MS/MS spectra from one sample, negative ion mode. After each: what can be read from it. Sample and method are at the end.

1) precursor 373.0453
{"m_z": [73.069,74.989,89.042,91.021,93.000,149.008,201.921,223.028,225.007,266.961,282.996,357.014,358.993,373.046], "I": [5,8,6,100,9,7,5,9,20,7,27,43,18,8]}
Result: Candidate ion formulas, none certain: C12H13N4O8S- 0.17. RT 123 s.

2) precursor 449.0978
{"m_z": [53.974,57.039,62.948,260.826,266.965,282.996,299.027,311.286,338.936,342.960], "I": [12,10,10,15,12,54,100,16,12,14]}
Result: Candidate ion formulas, none certain: C14H27O12P2- 0.16. RT 128 s.

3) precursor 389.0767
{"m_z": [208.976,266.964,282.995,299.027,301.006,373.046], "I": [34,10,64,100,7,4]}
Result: Candidate ion formulas, none certain: C13H17N4O8S- 0.24. RT 127 s.

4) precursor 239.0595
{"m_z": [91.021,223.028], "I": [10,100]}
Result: Candidate ion formulas, none certain: C11H12ClN2O2- 0.19. RT 57 s.

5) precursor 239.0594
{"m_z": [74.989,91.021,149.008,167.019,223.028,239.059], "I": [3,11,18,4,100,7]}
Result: Candidate ion formulas, none certain: C11H12ClN2O2- 0.79. Top candidate: [M-H]- of C11H13ClN2O2. RT 114 s.

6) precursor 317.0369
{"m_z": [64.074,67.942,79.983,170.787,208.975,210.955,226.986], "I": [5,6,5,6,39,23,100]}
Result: Reads as inorganic or metal-containing ion. RT 74 s.

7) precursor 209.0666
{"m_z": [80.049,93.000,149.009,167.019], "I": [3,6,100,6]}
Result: Candidate ion formulas, none certain: C6H8F3N4O- 0.78. Top candidate: [M-H]- of C6H9F3N4O. RT 130 s.

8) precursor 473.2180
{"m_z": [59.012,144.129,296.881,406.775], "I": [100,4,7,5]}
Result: Ion formula probably C26H33O8-. RT 102 s.

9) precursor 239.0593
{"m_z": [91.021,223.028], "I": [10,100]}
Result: Candidate ion formulas, none certain: C11H12ClN2O2- 0.82. Top candidate: [M-H]- of C11H13ClN2O2. RT 82 s.

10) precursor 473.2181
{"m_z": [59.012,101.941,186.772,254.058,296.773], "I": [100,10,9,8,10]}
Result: Ion formula probably C26H33O8-. RT 94 s.

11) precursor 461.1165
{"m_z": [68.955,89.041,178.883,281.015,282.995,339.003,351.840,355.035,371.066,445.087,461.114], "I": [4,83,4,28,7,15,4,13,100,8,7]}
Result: Candidate ion formulas, none certain: C25H19ClFN4O2- 0.15. RT 54 s.

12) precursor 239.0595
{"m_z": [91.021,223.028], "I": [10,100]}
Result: Candidate ion formulas, none certain: C11H12ClN2O2- 0.19. RT 48 s.

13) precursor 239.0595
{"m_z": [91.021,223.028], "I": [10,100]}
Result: Candidate ion formulas, none certain: C8H15O6S- 0.22. RT 40 s.

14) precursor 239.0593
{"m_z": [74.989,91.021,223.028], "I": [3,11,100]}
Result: Candidate ion formulas, none certain: C11H12ClN2O2- 0.82. Top candidate: [M-H]- of C11H13ClN2O2. RT 73 s.

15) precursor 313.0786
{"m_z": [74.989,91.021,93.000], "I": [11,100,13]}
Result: Candidate ion formulas, none certain: C14H18ClN2O2S- 0.43. RT 99 s.

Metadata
Organism: Homo sapiens
MS platform: Thermo Scientific Q Exactive Orbitrap
This injection: time: 1 month after transplantation; material: cerebrospinal fluid; method: lipidomics negative mode; treatment: intracerebroventricular transplantation of allogeneic neural stem cells; clinical group: secondary progressive multiple sclerosis; time group: FU1
Title: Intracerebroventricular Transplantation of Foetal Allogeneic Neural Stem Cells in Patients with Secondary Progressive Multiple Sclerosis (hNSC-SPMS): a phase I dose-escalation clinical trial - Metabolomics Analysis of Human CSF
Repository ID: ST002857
